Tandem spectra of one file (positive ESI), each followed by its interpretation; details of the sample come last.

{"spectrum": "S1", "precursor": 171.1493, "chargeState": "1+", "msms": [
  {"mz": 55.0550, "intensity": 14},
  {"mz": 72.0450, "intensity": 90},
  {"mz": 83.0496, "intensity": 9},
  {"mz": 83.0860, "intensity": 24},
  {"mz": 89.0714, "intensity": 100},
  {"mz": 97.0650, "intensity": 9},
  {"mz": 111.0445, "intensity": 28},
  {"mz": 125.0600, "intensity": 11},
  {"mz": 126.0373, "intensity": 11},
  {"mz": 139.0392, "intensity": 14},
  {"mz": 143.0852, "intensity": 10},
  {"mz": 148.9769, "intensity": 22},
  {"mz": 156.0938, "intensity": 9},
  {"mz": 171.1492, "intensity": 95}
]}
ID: Ion C9H19N2O+, likely [M+H]+ of C9H18N2O; structure open. This scan alone may not settle the call. (p = 0.91). It comes off at 2.1 min.
Fragment ions: 55.0550: C4H7+ | 72.0450: C3H6NO+ loss of C6H13N | 83.0496: C5H7O+ loss of C4H12N2 | 83.0860: C6H11+ loss of C3H8N2O | 89.0714: C3H9N2O+ loss of C6H10 | 97.0650: C6H9O+ loss of C3H10N2 | 171.1492: C9H19N2O+ precursor

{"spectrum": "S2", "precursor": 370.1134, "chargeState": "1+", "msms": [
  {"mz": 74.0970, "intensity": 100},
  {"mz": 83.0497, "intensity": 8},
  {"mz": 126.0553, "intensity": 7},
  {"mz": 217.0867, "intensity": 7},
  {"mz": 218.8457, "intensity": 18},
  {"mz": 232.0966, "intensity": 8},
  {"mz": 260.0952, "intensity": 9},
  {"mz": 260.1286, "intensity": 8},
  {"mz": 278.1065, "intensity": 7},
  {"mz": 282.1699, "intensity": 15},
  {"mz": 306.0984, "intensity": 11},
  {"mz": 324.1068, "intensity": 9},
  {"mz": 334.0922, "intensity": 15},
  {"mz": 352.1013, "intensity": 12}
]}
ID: Best ion formula, uncertain: C16H20NO9+. (p = 0.59). It comes off at 2.1 min.
Fragment ions: 74.0970: C4H12N+ | 83.0497: C5H7O+ | 126.0553: C6H8NO2+ | 217.0867: C13H13O3+ | 232.0966: C13H14NO3+ | 306.0984: C15H16NO6+ loss of CH2O2 + H2O | 334.0922: C16H16NO7+ loss of 2 H2O

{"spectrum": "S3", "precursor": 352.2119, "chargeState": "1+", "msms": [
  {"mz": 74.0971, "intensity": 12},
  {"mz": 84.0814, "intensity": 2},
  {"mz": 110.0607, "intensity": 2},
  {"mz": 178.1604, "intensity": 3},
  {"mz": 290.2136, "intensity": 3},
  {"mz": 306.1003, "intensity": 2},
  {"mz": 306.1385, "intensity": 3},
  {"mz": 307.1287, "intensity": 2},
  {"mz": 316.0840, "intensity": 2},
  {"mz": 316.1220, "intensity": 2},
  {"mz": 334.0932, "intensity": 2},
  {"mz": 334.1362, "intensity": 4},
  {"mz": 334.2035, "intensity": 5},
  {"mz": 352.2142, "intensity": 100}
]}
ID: Ion formula C19H30NO5+; adduct and structure open. It comes off at 2.1 min.

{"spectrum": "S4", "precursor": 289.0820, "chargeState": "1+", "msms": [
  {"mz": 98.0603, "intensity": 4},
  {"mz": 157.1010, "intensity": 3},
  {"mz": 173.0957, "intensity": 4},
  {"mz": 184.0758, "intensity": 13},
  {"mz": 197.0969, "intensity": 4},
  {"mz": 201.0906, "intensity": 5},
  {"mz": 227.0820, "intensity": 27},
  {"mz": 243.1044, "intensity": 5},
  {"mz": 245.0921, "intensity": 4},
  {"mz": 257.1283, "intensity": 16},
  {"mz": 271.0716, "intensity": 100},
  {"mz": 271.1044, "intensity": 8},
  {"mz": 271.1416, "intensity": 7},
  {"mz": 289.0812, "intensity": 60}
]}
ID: Best ion formula, uncertain: C14H13N2O5+. (p = 0.80). It comes off at 2.1 min.
Fragment ions: 173.0957: C12H13O+ | 184.0758: C12H10NO+ | 201.0906: C13H13O2+ loss of CN2O3 | 227.0820: C13H11N2O2+ loss of CH2O3 | 271.0716: C14H11N2O4+ loss of H2O | 289.0812: C14H13N2O5+ precursor

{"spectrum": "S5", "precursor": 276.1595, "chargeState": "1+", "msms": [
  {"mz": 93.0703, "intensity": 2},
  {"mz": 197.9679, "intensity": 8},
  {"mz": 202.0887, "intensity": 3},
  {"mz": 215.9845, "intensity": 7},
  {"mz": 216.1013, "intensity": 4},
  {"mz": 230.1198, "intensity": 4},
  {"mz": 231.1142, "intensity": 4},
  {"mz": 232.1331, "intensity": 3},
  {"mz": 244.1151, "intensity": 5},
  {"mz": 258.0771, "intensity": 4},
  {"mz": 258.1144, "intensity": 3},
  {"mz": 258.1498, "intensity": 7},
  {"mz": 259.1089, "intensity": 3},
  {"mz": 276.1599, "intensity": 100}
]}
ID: Best ion formula, uncertain: C16H22NO3+. It comes off at 2.2 min.

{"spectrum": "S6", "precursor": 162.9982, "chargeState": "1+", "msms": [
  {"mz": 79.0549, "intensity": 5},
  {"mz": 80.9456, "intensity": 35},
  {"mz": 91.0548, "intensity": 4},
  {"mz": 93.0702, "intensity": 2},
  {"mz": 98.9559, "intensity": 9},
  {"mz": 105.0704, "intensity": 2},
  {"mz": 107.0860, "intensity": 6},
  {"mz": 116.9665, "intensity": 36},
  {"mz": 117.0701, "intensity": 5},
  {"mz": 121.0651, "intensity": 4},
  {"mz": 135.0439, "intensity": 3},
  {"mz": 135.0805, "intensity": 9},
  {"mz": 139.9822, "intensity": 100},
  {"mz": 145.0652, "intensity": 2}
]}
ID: Reads as inorganic or metal-containing ion. (p = 0.80). It comes off at 2.2 min.

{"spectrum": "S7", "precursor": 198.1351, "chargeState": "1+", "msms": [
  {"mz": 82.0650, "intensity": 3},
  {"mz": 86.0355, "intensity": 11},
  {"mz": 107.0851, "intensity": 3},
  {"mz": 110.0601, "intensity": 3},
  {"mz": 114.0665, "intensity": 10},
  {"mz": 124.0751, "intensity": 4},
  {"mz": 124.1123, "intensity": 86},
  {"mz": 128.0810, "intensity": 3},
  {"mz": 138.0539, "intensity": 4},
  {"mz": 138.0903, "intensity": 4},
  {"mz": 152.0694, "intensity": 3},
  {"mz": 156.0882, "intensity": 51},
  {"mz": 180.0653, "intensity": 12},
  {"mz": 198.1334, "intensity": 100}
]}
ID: Precursor loses C3H6 to 156.0882. Formula candidates: C8H16N5O+ (74% of fragment height). If right, neutral C8H15N5O, [M+H]+. Under C8H16N5O+: fragments: 156.0882 C5H10N5O+, 114.0665 C4H8N3O+. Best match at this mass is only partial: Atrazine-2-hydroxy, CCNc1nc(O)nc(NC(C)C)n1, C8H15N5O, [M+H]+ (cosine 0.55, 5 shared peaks). It comes off at 2.2 min.

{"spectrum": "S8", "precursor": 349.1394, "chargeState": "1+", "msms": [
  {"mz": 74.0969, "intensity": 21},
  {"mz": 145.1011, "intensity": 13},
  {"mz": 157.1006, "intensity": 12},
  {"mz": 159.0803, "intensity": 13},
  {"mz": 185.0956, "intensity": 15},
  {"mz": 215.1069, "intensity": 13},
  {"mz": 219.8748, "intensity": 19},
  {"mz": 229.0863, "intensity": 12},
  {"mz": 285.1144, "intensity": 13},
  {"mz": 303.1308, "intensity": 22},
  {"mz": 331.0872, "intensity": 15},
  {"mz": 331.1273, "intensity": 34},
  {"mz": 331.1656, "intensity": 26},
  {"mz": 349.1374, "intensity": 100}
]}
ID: Fragments with one fitting formula: 145.1011 C11H13+, 74.0969 C4H12N+. No confident formula. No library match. It comes off at 2.2 min.

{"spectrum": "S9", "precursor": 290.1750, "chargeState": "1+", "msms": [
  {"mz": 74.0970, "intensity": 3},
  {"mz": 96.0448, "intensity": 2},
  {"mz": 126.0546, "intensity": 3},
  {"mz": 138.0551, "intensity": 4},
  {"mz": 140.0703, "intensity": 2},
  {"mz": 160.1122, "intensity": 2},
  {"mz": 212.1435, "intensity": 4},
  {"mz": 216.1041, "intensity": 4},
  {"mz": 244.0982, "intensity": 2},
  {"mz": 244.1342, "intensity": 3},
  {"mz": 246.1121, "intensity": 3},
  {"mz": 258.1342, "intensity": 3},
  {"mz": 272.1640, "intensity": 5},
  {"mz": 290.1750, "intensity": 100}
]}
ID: Ion formula C17H24NO3+; adduct and structure open. It comes off at 2.2 min.

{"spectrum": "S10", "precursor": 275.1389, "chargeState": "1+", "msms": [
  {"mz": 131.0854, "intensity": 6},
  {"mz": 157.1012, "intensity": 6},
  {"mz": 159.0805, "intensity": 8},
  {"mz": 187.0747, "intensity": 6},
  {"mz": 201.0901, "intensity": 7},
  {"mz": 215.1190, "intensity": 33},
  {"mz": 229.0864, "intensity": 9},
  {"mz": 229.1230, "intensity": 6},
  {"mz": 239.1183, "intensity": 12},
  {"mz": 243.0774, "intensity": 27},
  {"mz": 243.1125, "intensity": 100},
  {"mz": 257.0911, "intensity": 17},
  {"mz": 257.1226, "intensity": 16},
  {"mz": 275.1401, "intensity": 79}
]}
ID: Ion formula C15H19N2O3+; adduct and structure open. This scan alone may not settle the call. (p = 0.92). It comes off at 2.2 min.
Fragment ions: 131.0854: C10H11+ | 157.1012: C12H13+ | 159.0805: C11H11O+ | 215.1190: C13H15N2O+ loss of C2H4O2 | 229.0864: C14H13O3+ loss of CH6N2 | 239.1183: C15H15N2O+ loss of 2 H2O | 243.1125: C14H15N2O2+ loss of CH4O | 275.1401: C15H19N2O3+ precursor

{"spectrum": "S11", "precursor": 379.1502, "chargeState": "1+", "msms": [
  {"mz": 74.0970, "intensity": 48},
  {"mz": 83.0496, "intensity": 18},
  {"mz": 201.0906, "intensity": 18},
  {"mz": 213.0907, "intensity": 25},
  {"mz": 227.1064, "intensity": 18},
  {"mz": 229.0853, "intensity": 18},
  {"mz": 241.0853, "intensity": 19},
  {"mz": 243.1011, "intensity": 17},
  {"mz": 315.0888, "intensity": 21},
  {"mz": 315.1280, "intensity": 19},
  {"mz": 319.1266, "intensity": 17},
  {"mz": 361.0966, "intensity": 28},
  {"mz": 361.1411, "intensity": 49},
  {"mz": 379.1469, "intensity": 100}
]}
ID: Best ion formula, uncertain: C18H23N2O7+. This scan alone may not settle the call. (p = 0.78). It comes off at 2.3 min.
Fragment ions: 74.0970: C4H12N+ | 83.0496: C5H7O+ | 201.0906: C13H13O2+ | 213.0907: C14H13O2+ | 227.1064: C15H15O2+ | 361.1411: C18H21N2O6+ loss of H2O | 379.1469: C18H23N2O7+ precursor

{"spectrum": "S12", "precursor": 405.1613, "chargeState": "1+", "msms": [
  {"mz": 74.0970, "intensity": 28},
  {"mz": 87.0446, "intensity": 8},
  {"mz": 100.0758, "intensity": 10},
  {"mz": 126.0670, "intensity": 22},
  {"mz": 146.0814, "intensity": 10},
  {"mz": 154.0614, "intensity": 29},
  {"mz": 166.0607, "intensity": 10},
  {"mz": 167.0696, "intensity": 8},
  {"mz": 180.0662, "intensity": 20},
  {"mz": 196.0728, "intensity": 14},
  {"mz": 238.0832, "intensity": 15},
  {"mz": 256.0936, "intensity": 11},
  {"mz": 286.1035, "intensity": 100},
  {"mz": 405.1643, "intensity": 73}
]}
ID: Fragments with one fitting formula: 154.0614 C6H8N3O2+, 146.0814 C6H12NO3+, 100.0758 C5H10NO+, 87.0446 C4H7O2+, 74.0970 C4H12N+. Formula candidates: C15H25N4O9+ (75% of fragment height). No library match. It comes off at 2.3 min.

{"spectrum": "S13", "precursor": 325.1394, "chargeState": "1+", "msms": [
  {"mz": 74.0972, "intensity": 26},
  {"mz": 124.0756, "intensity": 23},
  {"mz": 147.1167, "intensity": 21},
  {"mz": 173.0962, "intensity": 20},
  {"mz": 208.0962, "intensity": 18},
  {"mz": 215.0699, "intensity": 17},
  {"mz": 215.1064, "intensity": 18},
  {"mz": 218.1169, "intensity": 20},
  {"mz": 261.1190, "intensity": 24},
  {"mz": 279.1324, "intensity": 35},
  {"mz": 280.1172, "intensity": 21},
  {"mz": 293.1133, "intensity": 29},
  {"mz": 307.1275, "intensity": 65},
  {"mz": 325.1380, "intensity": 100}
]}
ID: Precursor loses CH4O to 293.1133. Fragments with one fitting formula: 173.0962 C12H13O+, 147.1167 C11H15+, 124.0756 C7H10NO+. No confident formula. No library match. It comes off at 2.3 min.

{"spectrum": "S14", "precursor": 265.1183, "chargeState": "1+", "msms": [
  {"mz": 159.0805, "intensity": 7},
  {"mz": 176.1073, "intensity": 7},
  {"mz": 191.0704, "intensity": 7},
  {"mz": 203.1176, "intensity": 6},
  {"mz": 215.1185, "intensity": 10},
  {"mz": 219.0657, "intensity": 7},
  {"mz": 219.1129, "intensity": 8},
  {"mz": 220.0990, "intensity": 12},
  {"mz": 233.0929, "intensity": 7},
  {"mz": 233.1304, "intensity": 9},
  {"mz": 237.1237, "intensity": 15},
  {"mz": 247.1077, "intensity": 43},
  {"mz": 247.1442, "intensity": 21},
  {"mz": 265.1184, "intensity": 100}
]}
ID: Ion C13H17N2O4+, likely [M+H]+ of C13H16N2O4; structure open. (p = 0.77). It comes off at 2.3 min.
Chance of each structure for C13H16N2O4 [M+H]+: COc1ccc(C2=NNC(=O)CC2CO)cc1OC: 0.19 | something else: 0.81
Fragment ions: 159.0805: C11H11O+ | 176.1073: C11H14NO+ loss of C2H3NO3 | 191.0704: C11H11O3+ loss of C2H6N2O | 203.1176: C12H15N2O+ loss of CH2O3 | 219.0657: C12H11O4+ loss of CH6N2 | 219.1129: C12H15N2O2+ loss of CH2O2 | 233.0929: C12H13N2O3+ loss of CH4O | 237.1237: C12H17N2O3+ loss of CO | 247.1077: C13H15N2O3+ loss of H2O | 265.1184: C13H17N2O4+ precursor

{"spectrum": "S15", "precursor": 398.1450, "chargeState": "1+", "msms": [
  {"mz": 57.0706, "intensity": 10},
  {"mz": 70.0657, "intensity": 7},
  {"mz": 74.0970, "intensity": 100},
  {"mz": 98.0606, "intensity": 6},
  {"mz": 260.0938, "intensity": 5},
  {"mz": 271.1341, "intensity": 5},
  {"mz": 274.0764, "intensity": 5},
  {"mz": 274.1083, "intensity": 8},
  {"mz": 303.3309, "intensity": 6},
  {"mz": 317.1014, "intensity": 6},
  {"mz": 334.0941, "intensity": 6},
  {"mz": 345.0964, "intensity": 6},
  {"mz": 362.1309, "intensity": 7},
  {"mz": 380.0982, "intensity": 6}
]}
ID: Fragments with one fitting formula: 98.0606 C5H8NO+, 74.0970 C4H12N+, 70.0657 C4H8N+. No confident formula. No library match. It comes off at 2.3 min.

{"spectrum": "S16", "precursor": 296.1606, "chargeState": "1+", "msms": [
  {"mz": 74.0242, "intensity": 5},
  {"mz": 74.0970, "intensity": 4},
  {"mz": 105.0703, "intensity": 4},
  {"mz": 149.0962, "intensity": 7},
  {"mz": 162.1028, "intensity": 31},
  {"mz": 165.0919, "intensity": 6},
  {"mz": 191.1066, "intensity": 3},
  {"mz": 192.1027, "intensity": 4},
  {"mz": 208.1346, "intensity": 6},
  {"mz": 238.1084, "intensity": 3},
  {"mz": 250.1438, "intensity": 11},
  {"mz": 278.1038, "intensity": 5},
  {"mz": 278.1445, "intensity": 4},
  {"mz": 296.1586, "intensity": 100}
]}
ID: Formula candidates: C14H22N3O4+ (78% of fragment height). If right, neutral C14H21N3O4, [M+H]+. Under C14H22N3O4+: main product ions: 238.1084 C12H16NO4+, 208.1346 C12H18NO2+, 192.1027 C11H14NO2+, 191.1066 C12H15O2+, 165.0919 C10H13O2+, 162.1028 C9H12N3+, 149.0962 C10H13O+, 105.0703 C8H9+, 74.0970 C4H12N+, 74.0242 C2H4NO2+. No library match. It comes off at 2.3 min.

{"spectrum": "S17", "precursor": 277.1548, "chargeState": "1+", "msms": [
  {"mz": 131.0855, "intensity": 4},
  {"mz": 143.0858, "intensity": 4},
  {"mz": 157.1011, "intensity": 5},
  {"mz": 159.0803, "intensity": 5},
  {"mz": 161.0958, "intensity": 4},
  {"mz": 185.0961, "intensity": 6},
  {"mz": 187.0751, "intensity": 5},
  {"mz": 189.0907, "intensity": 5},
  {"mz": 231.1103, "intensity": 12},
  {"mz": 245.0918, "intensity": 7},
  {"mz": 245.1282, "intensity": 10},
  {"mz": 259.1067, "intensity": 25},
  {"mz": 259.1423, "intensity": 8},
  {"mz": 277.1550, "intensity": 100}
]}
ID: Ion C15H21N2O3+, likely [M+H]+ of C15H20N2O3; structure open. This scan alone may not settle the call. (p = 0.72). It comes off at 2.3 min.
Fragment ions: 131.0855: C10H11+ | 143.0858: C11H11+ | 157.1011: C12H13+ | 159.0803: C11H11O+ | 161.0958: C11H13O+ | 185.0961: C13H13O+ loss of C2H8N2O2 | 187.0751: C12H11O2+ loss of C3H10N2O | 189.0907: C12H13O2+ loss of C3H8N2O | 245.1282: C14H17N2O2+ loss of CH4O | 277.1550: C15H21N2O3+ precursor

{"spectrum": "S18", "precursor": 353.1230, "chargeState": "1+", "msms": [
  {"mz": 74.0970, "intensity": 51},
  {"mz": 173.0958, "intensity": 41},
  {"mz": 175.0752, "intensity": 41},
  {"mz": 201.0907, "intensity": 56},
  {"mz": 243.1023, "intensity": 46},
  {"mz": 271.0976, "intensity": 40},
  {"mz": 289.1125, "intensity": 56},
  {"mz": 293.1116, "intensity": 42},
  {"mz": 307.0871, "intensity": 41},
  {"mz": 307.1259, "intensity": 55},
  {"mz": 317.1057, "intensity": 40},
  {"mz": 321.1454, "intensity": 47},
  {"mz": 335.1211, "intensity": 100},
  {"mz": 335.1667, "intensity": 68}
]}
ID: Best ion formula, uncertain: C17H21O8+. It comes off at 2.4 min.

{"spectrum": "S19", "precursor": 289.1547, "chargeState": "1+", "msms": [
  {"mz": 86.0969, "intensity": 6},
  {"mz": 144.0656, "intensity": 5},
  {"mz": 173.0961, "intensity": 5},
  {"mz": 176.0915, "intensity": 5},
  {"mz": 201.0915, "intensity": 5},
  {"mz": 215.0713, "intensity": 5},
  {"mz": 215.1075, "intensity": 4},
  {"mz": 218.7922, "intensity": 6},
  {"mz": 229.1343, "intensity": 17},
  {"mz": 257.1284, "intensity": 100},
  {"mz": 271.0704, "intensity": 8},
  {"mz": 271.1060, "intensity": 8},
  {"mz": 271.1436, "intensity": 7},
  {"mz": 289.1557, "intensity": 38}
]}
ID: [M+H]+ of C16H20N2O3; best candidate, uncertain: COC(=O)c1ccc(C)cc1C1=NC(C)(C(C)C)C(=O)N1. (p = 0.57). It comes off at 2.4 min.
Chance of each structure for C16H20N2O3 [M+H]+: COC(=O)c1ccc(C)cc1C1=NC(C)(C(C)C)C(=O)N1: 0.57 | Imazamethabenz methyl (meta), COC(=O)c1cc(C)ccc1C1=NC(C)(C(C)C)C(=O)N1: 0.16 | Rollipyrrole, C=CC1=C(C)C(=O)NC1(C=C1NC(=O)C(CC)=C1C)OC: 0.06 | CCC1=C(C)C(=O)NC1=Cc1[nH]c(C)c(C(=O)OC)c1C: 0.04 | something else: 0.17
Fragment ions: 86.0969: C5H12N+ | 144.0656: C6H10NO3+ | 173.0961: C12H13O+ | 201.0915: C13H13O2+ loss of C3H8N2O | 215.0713: C13H11O3+ loss of C3H10N2 | 215.1075: C14H15O2+ loss of C2H6N2O | 229.1343: C14H17N2O+ loss of C2H4O2 | 257.1284: C15H17N2O2+ loss of CH4O | 289.1557: C16H21N2O3+ precursor

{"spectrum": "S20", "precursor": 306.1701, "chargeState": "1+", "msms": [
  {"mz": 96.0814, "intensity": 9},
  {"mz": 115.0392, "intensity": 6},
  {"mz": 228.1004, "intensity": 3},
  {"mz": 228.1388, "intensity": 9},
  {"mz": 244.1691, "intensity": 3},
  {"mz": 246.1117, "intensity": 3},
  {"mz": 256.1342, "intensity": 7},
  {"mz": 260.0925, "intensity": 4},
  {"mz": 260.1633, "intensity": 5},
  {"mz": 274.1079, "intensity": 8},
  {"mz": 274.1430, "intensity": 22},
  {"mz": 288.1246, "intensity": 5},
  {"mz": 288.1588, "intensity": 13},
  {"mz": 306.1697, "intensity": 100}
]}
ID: Ion formula C17H24NO4+; adduct and structure open. This scan alone may not settle the call. It comes off at 2.4 min.

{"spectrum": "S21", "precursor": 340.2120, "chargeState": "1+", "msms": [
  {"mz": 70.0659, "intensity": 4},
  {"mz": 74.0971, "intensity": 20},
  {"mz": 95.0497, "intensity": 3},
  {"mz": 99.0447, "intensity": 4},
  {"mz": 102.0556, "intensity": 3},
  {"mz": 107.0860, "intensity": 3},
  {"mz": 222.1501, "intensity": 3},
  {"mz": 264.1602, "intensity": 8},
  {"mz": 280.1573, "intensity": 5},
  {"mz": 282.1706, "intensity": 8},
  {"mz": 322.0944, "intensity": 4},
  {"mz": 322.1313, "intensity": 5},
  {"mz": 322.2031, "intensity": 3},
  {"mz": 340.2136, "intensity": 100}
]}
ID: Best ion formula, uncertain: C18H30NO5+. (p = 0.76). It comes off at 2.4 min.
Fragment ions: 70.0659: C4H8N+ | 74.0971: C4H12N+ | 95.0497: C6H7O+ | 99.0447: C5H7O2+ | 102.0556: C4H8NO2+ | 107.0860: C8H11+ | 222.1501: C13H20NO2+ | 264.1602: C15H22NO3+ loss of C3H8O2 | 282.1706: C15H24NO4+ loss of C3H6O | 340.2136: C18H30NO5+ precursor

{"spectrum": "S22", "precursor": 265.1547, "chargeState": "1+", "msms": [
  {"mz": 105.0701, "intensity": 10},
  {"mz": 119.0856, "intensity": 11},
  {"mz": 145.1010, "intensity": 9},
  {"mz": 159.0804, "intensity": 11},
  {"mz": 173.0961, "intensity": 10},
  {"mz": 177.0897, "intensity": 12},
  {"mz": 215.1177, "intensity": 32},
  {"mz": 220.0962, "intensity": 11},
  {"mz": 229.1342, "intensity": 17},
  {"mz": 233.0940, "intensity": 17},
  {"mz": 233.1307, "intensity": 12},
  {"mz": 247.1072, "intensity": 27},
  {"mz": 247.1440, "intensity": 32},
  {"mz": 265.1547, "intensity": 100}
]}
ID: Best ion formula, uncertain: C14H21N2O3+. (p = 0.85). It comes off at 2.4 min.
Fragment ions: 105.0701: C8H9+ | 119.0856: C9H11+ | 145.1010: C11H13+ | 159.0804: C11H11O+ | 173.0961: C12H13O+ loss of C2H8N2O2 | 215.1177: C13H15N2O+ loss of CH6O2 | 229.1342: C14H17N2O+ loss of 2 H2O | 247.1440: C14H19N2O2+ loss of H2O | 265.1547: C14H21N2O3+ precursor

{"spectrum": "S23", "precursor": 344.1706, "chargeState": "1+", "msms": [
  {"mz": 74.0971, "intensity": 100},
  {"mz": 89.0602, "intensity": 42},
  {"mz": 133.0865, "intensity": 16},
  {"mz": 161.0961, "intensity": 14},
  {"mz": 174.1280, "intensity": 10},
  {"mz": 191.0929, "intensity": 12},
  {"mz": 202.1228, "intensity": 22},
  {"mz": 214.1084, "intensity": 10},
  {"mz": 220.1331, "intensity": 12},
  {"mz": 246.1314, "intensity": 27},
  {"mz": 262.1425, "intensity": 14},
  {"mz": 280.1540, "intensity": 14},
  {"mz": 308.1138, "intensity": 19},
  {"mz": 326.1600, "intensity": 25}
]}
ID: Best ion formula, uncertain: C16H26NO7+. (p = 0.81). It comes off at 2.4 min.
Fragment ions: 74.0971: C4H12N+ | 89.0602: C4H9O2+ | 133.0865: C6H13O3+ | 161.0961: C11H13O+ | 174.1280: C12H16N+ | 202.1228: C13H16NO+ | 214.1084: C10H16NO4+ | 220.1331: C13H18NO2+ | 326.1600: C16H24NO6+ loss of H2O

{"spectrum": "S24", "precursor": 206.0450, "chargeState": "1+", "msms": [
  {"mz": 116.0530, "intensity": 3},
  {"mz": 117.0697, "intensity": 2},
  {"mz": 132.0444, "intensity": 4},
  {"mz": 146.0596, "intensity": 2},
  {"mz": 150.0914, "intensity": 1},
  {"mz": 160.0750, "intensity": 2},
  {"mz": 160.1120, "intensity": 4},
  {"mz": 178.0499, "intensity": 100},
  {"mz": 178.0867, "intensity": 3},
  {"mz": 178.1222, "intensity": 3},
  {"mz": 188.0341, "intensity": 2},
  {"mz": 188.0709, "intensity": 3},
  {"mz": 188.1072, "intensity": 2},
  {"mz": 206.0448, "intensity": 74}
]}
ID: Precursor loses CO to 178.0499. Formula candidates: C10H8NO4+ (35% of fragment height). If right, neutral C10H7NO4, [M+H]+. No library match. It comes off at 2.4 min.

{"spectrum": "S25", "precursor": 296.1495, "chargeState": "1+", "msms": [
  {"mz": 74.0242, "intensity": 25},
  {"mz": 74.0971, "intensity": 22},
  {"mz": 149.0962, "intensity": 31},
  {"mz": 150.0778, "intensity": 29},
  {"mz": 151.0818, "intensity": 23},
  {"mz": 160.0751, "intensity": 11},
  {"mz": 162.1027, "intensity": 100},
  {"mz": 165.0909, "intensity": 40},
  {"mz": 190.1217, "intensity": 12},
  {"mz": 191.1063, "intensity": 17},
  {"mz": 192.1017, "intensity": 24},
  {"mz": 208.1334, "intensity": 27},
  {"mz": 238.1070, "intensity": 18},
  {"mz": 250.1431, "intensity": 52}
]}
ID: Fragments with one fitting formula: 162.1027 C9H12N3+, 150.0778 C6H8N5+, 149.0962 C10H13O+, 74.0971 C4H12N+, 74.0242 C2H4NO2+. No confident formula. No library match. It comes off at 2.4 min.

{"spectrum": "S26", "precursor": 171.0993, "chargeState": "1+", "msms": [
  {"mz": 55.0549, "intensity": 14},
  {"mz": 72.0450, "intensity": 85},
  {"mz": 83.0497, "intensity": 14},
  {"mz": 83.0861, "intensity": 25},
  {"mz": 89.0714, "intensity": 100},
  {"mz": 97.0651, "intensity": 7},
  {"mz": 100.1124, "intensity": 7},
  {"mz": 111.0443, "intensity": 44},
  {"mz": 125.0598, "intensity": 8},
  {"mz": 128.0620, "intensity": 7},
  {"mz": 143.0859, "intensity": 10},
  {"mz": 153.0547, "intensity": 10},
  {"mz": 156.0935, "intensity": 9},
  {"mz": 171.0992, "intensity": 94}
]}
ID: Fragments with one fitting formula: 125.0598 C7H9O2+, 111.0443 C6H7O2+, 97.0651 C6H9O+. No confident formula. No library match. It comes off at 2.4 min.

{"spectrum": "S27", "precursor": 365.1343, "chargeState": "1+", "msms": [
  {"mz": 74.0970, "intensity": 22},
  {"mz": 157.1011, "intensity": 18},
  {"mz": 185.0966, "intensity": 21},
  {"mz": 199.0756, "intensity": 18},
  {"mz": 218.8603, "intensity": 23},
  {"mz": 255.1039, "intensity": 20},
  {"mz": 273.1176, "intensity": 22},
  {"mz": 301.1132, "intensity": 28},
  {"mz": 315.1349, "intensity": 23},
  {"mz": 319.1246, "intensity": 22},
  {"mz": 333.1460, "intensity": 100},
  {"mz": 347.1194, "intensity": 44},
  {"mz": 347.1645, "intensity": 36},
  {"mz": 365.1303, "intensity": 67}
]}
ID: Best ion formula, uncertain: C17H21N2O7+. This ion alone may not settle the call. It comes off at 2.4 min.

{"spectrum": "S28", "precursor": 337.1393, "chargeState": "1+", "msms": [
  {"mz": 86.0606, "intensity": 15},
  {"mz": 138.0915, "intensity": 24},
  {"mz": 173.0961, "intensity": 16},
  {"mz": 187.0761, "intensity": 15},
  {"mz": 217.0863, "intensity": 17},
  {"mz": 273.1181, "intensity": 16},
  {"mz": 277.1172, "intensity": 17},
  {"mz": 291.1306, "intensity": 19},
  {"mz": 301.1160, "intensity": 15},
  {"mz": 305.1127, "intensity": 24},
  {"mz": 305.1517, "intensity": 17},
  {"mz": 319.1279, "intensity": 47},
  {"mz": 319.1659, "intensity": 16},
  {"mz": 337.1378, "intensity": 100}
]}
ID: Precursor loses CH4O to 305.1127. Fragments with one fitting formula: 173.0961 C12H13O+, 138.0915 C8H12NO+, 86.0606 C4H8NO+. No confident formula. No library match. It comes off at 2.4 min.

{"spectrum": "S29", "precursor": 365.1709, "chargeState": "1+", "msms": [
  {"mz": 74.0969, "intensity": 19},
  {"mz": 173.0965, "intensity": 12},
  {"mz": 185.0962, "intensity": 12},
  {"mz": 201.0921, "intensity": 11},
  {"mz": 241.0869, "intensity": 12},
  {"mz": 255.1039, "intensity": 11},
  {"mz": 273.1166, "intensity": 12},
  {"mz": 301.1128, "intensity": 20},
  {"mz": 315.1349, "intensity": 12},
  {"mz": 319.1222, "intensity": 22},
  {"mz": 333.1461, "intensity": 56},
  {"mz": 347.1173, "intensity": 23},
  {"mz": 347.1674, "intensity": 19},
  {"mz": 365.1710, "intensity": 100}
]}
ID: Best ion formula, uncertain: C18H25N2O6+. This scan alone may not settle the call. (p = 0.83). It comes off at 2.4 min.
Fragment ions: 74.0969: C4H12N+ | 173.0965: C12H13O+ | 185.0962: C13H13O+ | 201.0921: C13H13O2+ | 241.0869: C15H13O3+ | 315.1349: C17H19N2O4+ loss of CH6O2 | 333.1461: C17H21N2O5+ loss of CH4O | 365.1710: C18H25N2O6+ precursor

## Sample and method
Source given for the study: environmental samples
MS platform: Q Exactive HF
Preparation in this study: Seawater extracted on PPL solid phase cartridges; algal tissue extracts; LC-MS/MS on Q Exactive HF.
Run details: water position: Benthos; setting: kelp forest site 2; material: seawater dissolved organic matter; extract: PPL solid phase extraction
Title: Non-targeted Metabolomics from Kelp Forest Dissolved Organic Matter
Tags: Dissolved Organic Matter, DOM, Metabolomics, Kelp, Algae
